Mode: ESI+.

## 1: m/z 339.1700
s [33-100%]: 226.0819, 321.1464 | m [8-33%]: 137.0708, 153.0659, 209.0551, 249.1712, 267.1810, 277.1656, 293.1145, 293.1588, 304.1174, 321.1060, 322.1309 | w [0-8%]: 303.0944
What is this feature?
By mass alone: 153.0659 C7H9N2O2+, 137.0708 C7H9N2O+. Retention time: 2.5 min.

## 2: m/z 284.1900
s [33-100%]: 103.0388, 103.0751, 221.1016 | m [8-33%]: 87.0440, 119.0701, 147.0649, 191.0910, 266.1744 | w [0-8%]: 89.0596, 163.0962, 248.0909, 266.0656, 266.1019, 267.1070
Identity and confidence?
Unassigned. Retention time: 2.5 min.

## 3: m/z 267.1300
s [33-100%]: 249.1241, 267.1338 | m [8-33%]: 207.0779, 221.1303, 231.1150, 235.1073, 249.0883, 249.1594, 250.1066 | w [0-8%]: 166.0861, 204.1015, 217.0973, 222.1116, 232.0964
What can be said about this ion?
Unassigned. Retention time: 2.6 min.

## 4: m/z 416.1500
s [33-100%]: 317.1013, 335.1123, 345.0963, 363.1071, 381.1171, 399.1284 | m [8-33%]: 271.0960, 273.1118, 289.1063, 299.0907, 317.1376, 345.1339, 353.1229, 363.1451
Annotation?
No confident match or formula. Retention time: 2.5 min.

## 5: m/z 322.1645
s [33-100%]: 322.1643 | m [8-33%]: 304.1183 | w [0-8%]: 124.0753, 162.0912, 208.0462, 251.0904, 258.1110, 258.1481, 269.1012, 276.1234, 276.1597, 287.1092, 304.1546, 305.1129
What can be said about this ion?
The ion is C17H24NO5+. Retention time: 2.6 min.
Fragment ions: 124.0753: C7H10NO+; 162.0912: C10H12NO+; 251.0904: C13H15O5+ (C4H9N lost); 258.1110: C15H16NO3+ (C2H8O2 lost); 258.1481: C16H20NO2+ (CH2O2 + H2O lost); 276.1234: C15H18NO4+ (C2H6O lost); 276.1597: C16H22NO3+ (CH2O2 lost); 304.1546: C17H22NO4+ (H2O lost); 322.1643: precursor

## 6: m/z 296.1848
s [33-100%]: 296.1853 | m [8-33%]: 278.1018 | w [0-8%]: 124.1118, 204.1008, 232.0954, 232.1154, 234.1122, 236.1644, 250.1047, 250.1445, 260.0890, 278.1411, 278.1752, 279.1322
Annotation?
Ion formula probably C16H26NO4+. Retention time: 2.5 min.

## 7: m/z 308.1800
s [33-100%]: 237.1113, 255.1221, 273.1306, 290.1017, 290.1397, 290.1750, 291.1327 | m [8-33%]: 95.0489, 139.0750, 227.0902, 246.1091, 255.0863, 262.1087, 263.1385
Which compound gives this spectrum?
By mass alone: 95.0489 C6H7O+. Retention time: 2.6 min.

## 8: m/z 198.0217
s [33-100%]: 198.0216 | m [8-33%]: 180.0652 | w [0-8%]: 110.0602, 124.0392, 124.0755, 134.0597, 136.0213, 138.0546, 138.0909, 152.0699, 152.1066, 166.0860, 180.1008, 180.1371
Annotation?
By mass alone: 138.0546 C7H8NO2+, 124.0392 C6H6NO2+, 110.0602 C6H8NO+. Retention time: 2.5 min.
